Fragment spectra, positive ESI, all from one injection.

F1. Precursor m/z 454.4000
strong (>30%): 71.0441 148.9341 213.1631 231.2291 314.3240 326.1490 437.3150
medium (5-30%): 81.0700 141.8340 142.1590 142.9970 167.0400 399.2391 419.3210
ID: No confident formula. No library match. Eluted at 19.5 min.

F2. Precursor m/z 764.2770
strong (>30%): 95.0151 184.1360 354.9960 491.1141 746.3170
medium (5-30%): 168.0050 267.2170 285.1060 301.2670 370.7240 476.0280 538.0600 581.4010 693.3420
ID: No confident formula. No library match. Eluted at 19.4 min.

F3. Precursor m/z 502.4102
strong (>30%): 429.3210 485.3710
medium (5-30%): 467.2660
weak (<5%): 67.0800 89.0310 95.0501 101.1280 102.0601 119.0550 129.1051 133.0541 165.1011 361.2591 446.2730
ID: Ranked ion formulas (unconfirmed): C28H56NO6+ (score 0.21, explains 35%). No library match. Eluted at 19.4 min.

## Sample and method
Organism: Homo sapiens
Mass spectrometer: Orbitrap Eclipse
Material: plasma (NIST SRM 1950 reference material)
Method: MS/MS in quadrupole linear ion trap
Study: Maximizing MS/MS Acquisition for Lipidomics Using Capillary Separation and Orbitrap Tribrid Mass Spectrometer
